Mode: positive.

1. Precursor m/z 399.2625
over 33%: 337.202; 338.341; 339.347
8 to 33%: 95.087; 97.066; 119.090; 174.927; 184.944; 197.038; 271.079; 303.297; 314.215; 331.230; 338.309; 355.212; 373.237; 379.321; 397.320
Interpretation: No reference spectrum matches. Formula: undetermined. tR 520 s.

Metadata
Mass spectrometer: maXis 4G
Run type: blank
Study: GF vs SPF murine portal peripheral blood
